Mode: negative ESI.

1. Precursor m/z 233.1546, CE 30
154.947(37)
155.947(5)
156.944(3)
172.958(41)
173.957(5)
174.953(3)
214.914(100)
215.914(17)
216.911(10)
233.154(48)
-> Reads as inorganic or metal-containing ion. (p = 0.80) The spectrum may be mixed. Observed at 1.2 min.

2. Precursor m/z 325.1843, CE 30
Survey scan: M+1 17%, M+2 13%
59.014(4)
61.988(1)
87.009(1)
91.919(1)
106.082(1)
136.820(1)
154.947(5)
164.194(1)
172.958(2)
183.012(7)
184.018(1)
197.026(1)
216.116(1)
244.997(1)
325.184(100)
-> Best ion formula, uncertain: C18H29O3S-. Observed at 1.2 min.

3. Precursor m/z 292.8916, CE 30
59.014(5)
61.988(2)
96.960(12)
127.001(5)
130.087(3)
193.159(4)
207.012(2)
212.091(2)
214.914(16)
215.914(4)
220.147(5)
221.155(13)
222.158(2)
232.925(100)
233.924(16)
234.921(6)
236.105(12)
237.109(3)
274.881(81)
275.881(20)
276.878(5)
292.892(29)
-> Reads as inorganic or metal-containing ion. (p = 0.80). Observed at 1.2 min.

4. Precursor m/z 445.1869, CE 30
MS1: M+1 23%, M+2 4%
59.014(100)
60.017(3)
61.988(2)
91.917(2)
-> Best ion formula, uncertain: C24H29O8-. (p = 0.56). Observed at 1.2 min.
Peak assignments: 59.014 C2H3O2-

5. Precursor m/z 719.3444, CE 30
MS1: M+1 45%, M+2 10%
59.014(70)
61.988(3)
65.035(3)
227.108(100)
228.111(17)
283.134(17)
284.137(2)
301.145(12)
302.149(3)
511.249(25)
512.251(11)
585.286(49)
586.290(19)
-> Tentatively CC(C)(c1ccc(OCC(O)CO)cc1)c1ccc(OCC(O)COc2ccc(C(C)(C)c3ccc(OCC(O)CO)cc3)cc2)cc1 (C39H48O9, [M+CH3COO]-). (p = 0.56). Observed at 1.2 min.
Ranked candidates for C39H48O9 [M+CH3COO]-: CC(C)(c1ccc(OCC(O)CO)cc1)c1ccc(OCC(O)COc2ccc(C(C)(C)c3ccc(OCC(O)CO)cc3)cc2)cc1: 56% | not listed: 44%
Peak assignments: 59.014 C2H3O2- | 227.108 C15H15O2- | 283.134 C18H19O3- | 301.145 C18H21O4- | 511.249 C33H35O5- | 585.286 C36H41O7-

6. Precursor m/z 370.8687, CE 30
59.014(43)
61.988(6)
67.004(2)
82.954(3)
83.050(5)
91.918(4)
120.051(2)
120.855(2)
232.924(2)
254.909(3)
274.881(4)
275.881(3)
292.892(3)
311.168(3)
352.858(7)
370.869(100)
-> Reads as salt cluster ion (C2H4N2O10Cl2Na2K-). (p = 0.87). Observed at 1.3 min.

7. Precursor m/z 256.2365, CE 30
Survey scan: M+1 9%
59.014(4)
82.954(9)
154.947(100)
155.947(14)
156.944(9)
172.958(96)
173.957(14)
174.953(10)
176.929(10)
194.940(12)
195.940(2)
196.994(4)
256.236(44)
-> The ion is C16H31O2-. What was isolated is the M+1 isotope of that ion. Observed at 1.3 min.

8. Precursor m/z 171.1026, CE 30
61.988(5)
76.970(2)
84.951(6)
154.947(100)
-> Best ion formula, uncertain: C9H15O3-. Some main peaks are unassigned, so the spectrum may be mixed. The spectrum may be mixed. Observed at 1.2 min.

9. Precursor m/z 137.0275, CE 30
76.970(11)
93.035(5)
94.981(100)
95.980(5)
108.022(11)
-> Losses from the precursor: C3H6 to 94.981. Tentative formulas, best first: C4H9O3S- 0.74. If right, neutral C4H10O3S, [M-H]-. If C4H9O3S-: fragment formulas: 94.981 CH3O3S-, 76.970 CHO2S-. The spectrum may be mixed. Observed at 1.2 min.

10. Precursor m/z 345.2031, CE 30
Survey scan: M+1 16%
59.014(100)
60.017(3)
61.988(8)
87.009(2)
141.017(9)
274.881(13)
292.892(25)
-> Fragments with one fitting formula: 59.014 C2H3O2-. Tentative formulas, best first: C16H29N2O6- 0.58. If right, neutral C16H30N2O6, [M-H]-. Observed at 1.2 min.

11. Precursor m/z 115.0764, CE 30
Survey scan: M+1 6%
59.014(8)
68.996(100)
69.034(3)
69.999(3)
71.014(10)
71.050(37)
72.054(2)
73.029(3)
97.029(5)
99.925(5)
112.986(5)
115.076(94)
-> Ion C6H11O2-, likely [M-H]- of C6H12O2; structure open. Observed at 1.2 min.

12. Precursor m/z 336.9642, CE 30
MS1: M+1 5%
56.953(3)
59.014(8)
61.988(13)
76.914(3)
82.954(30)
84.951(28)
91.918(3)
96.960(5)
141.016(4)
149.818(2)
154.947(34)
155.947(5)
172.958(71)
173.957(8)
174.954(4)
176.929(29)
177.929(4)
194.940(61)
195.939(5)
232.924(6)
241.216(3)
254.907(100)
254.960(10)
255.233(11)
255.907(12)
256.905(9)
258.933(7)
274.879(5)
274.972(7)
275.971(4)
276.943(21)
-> Reads as inorganic or metal-containing ion. (p = 0.80). Observed at 1.3 min.

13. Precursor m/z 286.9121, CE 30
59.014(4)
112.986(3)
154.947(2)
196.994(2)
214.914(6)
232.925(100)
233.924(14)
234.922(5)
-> Reads as inorganic or metal-containing ion. (p = 0.80). Observed at 1.3 min.

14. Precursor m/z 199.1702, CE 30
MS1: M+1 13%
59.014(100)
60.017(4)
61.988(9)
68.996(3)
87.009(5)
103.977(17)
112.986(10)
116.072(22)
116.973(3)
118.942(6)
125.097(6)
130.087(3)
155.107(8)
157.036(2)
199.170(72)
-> Ion C12H23O2-, likely [M-H]- of C12H24O2; structure open. (p = 0.72). Observed at 1.2 min.
Ranked candidates for C12H24O2 [M-H]-: Methyl undecanoate, CCCCCCCCCCC(=O)OC: 15% | Ethyl decanoate, CCCCCCCCCC(=O)OCC: 7% | Decyl acetate, CCCCCCCCCCOC(C)=O: 7% | Hexyl hexanoate, CCCCCCOC(=O)CCCCC: 5% | Octyl isobutyrate, CCCCCCCCOC(=O)C(C)C: 5% | not listed: 61%
Peak assignments: 59.014 C2H3O2- | 125.097 C8H13O- loss of C4H10O | 155.107 C9H15O2- loss of C3H8 | 199.170 precursor

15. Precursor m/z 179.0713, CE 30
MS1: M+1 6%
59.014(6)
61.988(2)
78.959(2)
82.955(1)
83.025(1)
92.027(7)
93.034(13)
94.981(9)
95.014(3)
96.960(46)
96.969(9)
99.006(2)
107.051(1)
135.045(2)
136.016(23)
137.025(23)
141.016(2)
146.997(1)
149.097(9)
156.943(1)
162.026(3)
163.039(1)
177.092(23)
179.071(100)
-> The ion is C10H11O3-. Observed at 1.2 min.

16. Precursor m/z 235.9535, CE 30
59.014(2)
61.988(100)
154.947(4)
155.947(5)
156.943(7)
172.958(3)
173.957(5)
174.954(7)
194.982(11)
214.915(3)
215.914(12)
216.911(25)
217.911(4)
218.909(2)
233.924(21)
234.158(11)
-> Reads as inorganic or metal-containing ion. (p = 0.80). Observed at 1.1 min.

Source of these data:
Sample origin: Homo sapiens
MS platform: Thermo Q Exactive Orbitrap
Study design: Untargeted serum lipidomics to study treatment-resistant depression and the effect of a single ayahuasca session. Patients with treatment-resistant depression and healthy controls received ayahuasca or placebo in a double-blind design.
Treatment: placebo
Clinical group: healthy control
Material: blood serum
Sample: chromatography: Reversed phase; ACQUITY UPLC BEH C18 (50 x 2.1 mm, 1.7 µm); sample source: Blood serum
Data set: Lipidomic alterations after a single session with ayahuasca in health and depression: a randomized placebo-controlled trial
